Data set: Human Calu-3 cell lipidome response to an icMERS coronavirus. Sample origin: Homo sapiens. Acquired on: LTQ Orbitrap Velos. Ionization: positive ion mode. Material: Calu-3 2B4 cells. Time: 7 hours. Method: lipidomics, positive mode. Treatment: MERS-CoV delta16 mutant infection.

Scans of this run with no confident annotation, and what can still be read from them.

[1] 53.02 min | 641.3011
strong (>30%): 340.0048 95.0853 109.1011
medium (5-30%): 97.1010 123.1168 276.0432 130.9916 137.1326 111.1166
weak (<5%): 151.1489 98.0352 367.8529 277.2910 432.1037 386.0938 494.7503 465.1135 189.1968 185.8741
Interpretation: Low-mass fragments fit 137.1326 C10H17+, 123.1168 C9H15+, 111.1166 C8H15+, 109.1011 C8H13+, 97.1010 C7H13+, 95.0853 C7H11+. No formula scored well. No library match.

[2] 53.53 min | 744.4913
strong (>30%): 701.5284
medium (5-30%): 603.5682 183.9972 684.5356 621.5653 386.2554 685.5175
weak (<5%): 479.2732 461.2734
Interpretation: Ion formula C41H72NNaO7P+; adduct and structure open. A better scan would help confirm this. Some main peaks are unassigned, so the spectrum may be mixed.

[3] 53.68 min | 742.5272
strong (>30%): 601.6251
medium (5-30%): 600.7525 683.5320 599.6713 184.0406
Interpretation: Ion formula C41H75NO8P+; adduct and structure open. The selected precursor is its M+2 isotope peak.

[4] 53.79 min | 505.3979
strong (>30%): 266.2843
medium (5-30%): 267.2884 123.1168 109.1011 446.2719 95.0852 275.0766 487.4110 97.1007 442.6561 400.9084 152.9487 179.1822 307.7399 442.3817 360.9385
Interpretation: Tentative composition C30H53N2O4+. A better scan would help confirm this.
Assigned peaks: 95.0852: C7H11+; 97.1007: C7H13+; 109.1011: C8H13+; 123.1168: C9H15+; 266.2843: C18H36N+

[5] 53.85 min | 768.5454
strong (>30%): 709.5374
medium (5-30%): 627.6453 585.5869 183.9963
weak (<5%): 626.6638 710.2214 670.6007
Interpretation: Tentative composition C41H80NNaO8P+. Likely class: Glycerophospholipids. A better scan would help confirm this.
Assigned peaks: 585.5869: C40H75NO+•

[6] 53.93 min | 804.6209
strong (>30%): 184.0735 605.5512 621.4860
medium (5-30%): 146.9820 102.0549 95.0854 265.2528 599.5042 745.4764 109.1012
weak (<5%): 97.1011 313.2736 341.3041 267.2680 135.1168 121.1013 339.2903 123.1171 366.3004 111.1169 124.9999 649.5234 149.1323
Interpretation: Low-mass fragments fit 109.1012 C8H13+, 102.0549 C4H8NO2+, 95.0854 C7H11+. No formula scored well. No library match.

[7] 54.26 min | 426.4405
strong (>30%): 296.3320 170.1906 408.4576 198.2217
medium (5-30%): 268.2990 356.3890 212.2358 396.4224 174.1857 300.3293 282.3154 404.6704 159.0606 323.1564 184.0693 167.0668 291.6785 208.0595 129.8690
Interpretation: Tentative composition C26H56N3O+.
Assigned peaks: 170.1906: C11H24N+; 174.1857: C10H24NO+; 198.2217: C13H28N+; 268.2990: C18H38N+ loss of C8H18N2O; 282.3154: C19H40N+ loss of C7H16N2O; 296.3320: C20H42N+ loss of C6H14N2O; 356.3890: C23H50NO+ loss of C3H6N2

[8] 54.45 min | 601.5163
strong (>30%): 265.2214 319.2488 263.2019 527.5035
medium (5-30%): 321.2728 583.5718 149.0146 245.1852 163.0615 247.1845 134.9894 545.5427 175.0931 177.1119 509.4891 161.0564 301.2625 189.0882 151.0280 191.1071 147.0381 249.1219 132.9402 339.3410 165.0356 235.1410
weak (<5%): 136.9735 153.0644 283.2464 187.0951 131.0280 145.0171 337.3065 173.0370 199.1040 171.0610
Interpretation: Tentative composition C39H69O4+. A better scan would help confirm this.

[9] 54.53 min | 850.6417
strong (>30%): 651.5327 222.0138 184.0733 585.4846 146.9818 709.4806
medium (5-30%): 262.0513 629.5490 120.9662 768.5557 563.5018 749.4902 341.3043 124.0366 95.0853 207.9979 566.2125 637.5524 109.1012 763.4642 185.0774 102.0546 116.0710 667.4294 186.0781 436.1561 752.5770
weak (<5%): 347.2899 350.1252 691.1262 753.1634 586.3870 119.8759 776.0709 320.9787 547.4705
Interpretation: Low-mass fragments fit 116.0710 C5H10NO2+, 109.1012 C8H13+, 102.0546 C4H8NO2+, 95.0853 C7H11+. No formula scored well. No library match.

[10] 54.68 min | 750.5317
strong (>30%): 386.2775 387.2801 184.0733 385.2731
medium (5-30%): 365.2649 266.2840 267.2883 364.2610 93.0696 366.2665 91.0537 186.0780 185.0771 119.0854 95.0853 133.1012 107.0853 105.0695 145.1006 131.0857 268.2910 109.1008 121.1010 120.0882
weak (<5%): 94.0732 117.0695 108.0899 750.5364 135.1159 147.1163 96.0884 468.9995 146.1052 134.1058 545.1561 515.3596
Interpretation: Low-mass fragments fit 145.1006 C11H13+, 133.1012 C10H13+, 131.0857 C10H11+, 121.1010 C9H13+, 119.0854 C9H11+, 109.1008 C8H13+, 107.0853 C8H11+, 105.0695 C8H9+, 95.0853 C7H11+, 93.0696 C7H9+, 91.0537 C7H7+. No formula scored well. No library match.

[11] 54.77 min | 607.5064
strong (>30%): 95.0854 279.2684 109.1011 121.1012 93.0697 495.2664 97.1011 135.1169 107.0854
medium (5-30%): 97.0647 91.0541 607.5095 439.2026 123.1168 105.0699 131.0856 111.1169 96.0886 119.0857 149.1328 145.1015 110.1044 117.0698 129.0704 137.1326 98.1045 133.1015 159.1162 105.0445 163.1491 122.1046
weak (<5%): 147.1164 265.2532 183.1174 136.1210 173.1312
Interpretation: Tentative composition C41H67O3+.
Assigned peaks: 91.0541: C7H7+; 93.0697: C7H9+; 95.0854: C7H11+; 97.0647: C6H9O+; 97.1011: C7H13+; 105.0699: C8H9+; 107.0854: C8H11+; 109.1011: C8H13+; 111.1169: C8H15+; 117.0698: C9H9+; 119.0857: C9H11+; 121.1012: C9H13+; 123.1168: C9H15+; 129.0704: C10H9+; 131.0856: C10H11+; 133.1015: C10H13+; 135.1169: C10H15+; 137.1326: C10H17+; 145.1015: C11H13+; 147.1164: C11H15+; 149.1328: C11H17+; 159.1162: C12H15+; 163.1491: C12H19+; 265.2532: C18H33O+; 279.2684: C19H35O+; 607.5095: C41H67O3+ (precursor)

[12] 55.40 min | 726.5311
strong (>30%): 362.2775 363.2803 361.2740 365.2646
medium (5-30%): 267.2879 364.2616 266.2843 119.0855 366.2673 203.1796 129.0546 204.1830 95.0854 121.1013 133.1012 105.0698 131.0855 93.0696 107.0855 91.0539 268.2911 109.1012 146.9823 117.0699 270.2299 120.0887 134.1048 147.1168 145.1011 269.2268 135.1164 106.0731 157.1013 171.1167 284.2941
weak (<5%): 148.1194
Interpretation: Tentative composition C41H75NO7P+. The selected precursor is its M+2 isotope peak.

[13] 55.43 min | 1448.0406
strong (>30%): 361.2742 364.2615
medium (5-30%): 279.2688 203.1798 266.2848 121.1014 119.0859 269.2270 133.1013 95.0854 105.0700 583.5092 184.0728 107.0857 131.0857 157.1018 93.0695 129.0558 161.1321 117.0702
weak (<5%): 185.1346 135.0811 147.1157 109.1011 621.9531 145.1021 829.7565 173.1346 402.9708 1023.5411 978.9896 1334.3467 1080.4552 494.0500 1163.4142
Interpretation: Probably PE O-36:5, C41H74NO7P, as [2M+H]+. This ion alone may not settle the call.
Assigned peaks: 93.0695: C7H9+; 95.0854: C7H11+; 105.0700: C8H9+; 107.0857: C8H11+; 109.1011: C8H13+; 117.0702: C9H9+; 119.0859: C9H11+; 121.1014: C9H13+; 131.0857: C10H11+; 133.1013: C10H13+; 135.0811: C9H11O+; 161.1321: C12H17+; 184.0728: C5H15NO4P+; 203.1798: C15H23+; 266.2848: C18H36N+; 279.2688: C19H35O+; 361.2742: C23H37O3+; 364.2615: C18H39NO4P+

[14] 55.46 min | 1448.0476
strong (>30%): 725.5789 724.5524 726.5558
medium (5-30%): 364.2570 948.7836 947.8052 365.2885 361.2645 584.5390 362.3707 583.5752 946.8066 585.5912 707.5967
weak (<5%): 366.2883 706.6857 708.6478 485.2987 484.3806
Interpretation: Ion formula C82H149N2O14P2+; adduct and structure open. This ion alone may not settle the call. Some main peaks are unassigned, so the spectrum may be mixed.

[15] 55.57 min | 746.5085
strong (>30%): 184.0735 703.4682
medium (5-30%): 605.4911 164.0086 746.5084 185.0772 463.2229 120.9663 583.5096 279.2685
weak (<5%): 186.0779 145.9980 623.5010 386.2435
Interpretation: Tentative composition C41H74NNaO7P+. Likely class: Glycerophospholipids.
Assigned peaks: 145.9980: C2H6NNaO3P+; 164.0086: C2H8NNaO4P+; 279.2685: C19H35O+; 463.2229: C23H37NaO6P+; 583.5096: C39H67O3+ loss of C2H7NNaO4P; 703.4682: C39H69NaO7P+ loss of C2H5N; 746.5084: C41H74NNaO7P+ (precursor)

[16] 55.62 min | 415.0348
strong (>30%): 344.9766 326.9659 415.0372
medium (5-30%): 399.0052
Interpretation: Likely inorganic or metal-containing ion.
